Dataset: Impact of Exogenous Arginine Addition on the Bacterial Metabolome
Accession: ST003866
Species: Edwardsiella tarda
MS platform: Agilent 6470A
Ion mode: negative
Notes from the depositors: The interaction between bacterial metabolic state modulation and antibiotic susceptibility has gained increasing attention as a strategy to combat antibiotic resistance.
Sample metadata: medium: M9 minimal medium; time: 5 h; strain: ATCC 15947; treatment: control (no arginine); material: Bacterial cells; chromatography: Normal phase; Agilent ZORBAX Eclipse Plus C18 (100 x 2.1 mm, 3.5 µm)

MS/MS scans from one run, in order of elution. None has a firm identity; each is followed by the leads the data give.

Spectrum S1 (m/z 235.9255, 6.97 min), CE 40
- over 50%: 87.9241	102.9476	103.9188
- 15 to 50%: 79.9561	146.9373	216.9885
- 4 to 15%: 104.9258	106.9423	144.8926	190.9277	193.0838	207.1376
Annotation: Reads as inorganic or metal-containing ion. (p = 0.80)

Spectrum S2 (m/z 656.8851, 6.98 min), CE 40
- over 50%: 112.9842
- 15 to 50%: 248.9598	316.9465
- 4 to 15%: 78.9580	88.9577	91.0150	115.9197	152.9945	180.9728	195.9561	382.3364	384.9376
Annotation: Reads as inorganic or metal-containing ion. (p = 0.80)

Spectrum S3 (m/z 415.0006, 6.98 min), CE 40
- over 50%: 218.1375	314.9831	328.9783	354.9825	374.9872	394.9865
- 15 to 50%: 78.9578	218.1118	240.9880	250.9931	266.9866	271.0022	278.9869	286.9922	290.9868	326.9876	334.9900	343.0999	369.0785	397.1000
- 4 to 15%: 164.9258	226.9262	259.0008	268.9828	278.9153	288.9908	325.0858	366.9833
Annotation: Reads as inorganic or metal-containing ion. A better scan would help confirm this. (p = 0.78) The spectrum may be mixed.

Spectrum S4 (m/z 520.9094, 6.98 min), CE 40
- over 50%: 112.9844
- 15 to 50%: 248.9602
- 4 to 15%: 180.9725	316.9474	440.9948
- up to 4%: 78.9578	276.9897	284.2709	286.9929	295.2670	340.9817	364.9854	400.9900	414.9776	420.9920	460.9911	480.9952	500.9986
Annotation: Reads as inorganic or metal-containing ion. (p = 0.80)

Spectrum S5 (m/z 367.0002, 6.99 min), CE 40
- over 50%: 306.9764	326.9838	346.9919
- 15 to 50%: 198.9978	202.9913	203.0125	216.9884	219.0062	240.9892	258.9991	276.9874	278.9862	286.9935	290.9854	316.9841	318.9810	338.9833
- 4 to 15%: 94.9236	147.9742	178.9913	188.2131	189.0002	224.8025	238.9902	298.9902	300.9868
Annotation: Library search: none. No formula scored well. Mass differences fit HF to 346.9919, C2H4O2 to 306.9764.

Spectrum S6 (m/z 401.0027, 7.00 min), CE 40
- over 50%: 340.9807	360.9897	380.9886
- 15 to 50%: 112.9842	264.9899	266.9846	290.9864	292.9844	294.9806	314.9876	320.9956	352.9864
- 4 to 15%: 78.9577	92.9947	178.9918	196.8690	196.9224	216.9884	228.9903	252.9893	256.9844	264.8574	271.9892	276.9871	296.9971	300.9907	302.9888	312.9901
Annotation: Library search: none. No formula scored well. Mass differences fit C2H4O2 to 340.9807. The spectrum may be mixed.

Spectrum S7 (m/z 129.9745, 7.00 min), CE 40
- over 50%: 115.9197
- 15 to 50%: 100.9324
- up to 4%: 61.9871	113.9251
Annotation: Reads as inorganic or metal-containing ion. (p = 0.80)

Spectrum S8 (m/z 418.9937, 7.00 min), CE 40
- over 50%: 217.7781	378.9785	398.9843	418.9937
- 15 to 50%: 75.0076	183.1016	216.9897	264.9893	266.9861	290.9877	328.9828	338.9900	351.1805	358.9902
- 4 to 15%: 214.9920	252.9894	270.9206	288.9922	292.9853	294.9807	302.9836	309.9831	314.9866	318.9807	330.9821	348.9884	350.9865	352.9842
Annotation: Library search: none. No formula scored well. Mass differences fit HF to 398.9843. The spectrum may be mixed.

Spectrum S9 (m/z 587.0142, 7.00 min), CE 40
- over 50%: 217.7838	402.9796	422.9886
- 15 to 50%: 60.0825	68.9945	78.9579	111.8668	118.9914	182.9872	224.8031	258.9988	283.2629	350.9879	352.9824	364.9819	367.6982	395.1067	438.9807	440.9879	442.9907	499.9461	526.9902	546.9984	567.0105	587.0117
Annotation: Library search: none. No formula scored well. Mass differences fit C2H4O2 to 526.9902.

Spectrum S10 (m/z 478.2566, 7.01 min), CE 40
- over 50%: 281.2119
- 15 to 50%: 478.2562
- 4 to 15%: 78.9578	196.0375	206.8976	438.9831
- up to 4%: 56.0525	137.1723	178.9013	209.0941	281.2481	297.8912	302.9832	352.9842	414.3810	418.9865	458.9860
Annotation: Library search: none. Candidate ion formulas, none certain: C22H41NO8P- 0.59. Top candidate: [M-H]- of C22H42NO8P. Assuming C22H41NO8P-: fragment formulas: 281.2119 C17H29O3-, 196.0375 C5H11NO5P-, 78.9578 O3P-. The spectrum may be mixed.

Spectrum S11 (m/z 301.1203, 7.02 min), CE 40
- over 50%: 78.9578 [O3P-]
- 15 to 50%: 164.9263	301.1203 [C14H22O5P- (precursor)]
- 4 to 15%: 136.9312	221.7927	240.9877	252.9885	260.9977	280.9837	281.0017
- up to 4%: 116.9943	146.9597	166.9912	174.9552	197.0024	216.9884	232.9135	232.9815	272.9930
Annotation: Ion C14H22O5P-, likely [M-H]- of C14H23O5P; structure open. (p = 0.85) The spectrum may be mixed.

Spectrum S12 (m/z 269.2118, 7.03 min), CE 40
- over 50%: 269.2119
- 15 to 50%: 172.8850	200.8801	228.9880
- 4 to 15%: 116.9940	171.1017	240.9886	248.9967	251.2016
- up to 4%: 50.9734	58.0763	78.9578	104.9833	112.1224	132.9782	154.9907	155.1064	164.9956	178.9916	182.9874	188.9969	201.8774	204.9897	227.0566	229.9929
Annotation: Composition C16H29O3-; not identified further.

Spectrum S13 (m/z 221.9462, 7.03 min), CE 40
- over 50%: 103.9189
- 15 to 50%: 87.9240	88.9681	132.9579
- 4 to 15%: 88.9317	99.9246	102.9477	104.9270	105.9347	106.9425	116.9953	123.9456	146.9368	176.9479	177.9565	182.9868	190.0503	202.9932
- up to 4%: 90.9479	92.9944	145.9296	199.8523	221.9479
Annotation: Reads as inorganic or metal-containing ion. (p = 0.80)

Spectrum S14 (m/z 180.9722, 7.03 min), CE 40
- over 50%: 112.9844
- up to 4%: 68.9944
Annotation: Reads as inorganic or metal-containing ion. A better scan would help confirm this. (p = 0.78)

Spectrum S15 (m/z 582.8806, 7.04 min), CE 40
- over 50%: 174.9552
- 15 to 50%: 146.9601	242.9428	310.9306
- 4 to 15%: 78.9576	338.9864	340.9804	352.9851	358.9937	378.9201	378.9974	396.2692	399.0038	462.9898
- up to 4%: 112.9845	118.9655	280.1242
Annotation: Reads as inorganic or metal-containing ion. (p = 0.80) The spectrum may be mixed.
